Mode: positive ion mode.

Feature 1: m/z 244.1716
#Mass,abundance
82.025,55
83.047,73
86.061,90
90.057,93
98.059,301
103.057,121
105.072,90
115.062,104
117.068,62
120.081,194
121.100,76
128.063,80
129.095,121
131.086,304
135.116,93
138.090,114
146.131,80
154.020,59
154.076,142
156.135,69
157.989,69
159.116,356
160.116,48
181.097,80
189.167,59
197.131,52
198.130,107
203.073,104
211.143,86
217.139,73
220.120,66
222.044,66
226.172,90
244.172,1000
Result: Mass differences fit C2H6O to 198.130. By mass alone: 131.086 C10H11+. No confident formula. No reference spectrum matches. Elutes at 3.8 min.

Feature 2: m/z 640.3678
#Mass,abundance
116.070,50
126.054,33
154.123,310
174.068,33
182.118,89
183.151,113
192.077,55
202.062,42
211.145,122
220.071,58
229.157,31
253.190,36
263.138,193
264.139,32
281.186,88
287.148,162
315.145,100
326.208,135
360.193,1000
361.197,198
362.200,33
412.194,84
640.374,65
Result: By mass alone: 154.123 C9H16NO+, 116.070 C5H10NO2+. No confident formula. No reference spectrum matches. Elutes at 3.3 min.

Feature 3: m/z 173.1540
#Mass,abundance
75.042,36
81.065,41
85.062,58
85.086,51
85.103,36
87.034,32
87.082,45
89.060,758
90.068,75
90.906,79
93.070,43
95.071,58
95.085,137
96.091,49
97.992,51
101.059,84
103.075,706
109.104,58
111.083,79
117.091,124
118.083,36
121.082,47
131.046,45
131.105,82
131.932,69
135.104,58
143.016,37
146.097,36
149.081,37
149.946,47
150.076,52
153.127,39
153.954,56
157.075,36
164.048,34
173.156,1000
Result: Mass differences fit C4H8 to 117.091. Tentative formulas, best first: C10H21O2+, score 0.66. The first would be C10H20O2 as [M+H]+. If C10H21O2+: fragments: 117.091 C6H13O2+, 103.075 C5H11O2+, 101.059 C5H9O2+, 95.085 C7H11+, 93.070 C7H9+. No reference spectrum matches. Elutes at 4.3 min.

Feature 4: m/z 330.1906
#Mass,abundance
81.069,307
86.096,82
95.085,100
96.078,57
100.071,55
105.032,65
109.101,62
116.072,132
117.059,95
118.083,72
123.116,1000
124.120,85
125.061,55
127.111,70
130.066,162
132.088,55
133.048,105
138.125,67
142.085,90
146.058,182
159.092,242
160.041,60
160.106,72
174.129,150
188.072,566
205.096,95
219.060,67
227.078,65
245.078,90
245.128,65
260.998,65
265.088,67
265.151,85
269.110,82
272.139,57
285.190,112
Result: Likely formula C16H27NO6 ([M+H]+, ion C16H28NO6+). This scan alone may not settle the call. Confidence 0.88. Elutes at 3.7 min.
Annotated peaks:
  130.066 C9H8N+
  127.111 C8H15O+
  123.116 C9H15+
  109.101 C8H13+
  105.032 C7H5O+
  95.085 C7H11+
  86.096 C5H12N+
  81.069 C6H9+

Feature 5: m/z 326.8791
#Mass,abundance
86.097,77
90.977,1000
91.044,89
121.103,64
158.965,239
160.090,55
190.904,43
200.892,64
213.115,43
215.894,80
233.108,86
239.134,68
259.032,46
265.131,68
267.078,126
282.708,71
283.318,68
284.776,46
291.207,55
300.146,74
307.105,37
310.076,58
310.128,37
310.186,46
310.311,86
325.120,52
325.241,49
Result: Reads as salt cluster ion (C2H4O4Cl2F3Na3K+). This scan alone may not settle the call. Confidence 0.89. Elutes at 9.9 min.

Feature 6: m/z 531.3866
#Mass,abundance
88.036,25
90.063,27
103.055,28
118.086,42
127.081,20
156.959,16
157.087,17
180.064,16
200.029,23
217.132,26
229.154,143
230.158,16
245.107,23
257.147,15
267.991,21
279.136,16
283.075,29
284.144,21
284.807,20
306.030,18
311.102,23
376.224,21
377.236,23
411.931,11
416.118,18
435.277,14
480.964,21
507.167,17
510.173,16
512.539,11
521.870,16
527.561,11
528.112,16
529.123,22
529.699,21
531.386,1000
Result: By mass alone: 118.086 C5H12NO2+, 103.055 C8H7+. No confident formula. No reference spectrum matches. Elutes at 5.9 min.

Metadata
Instrument: maXis
Study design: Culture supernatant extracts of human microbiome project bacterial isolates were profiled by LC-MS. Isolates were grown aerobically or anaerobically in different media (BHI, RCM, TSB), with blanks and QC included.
Run type: blank
Method: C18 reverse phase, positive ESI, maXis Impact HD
Project: HMP cultures full set
MassIVE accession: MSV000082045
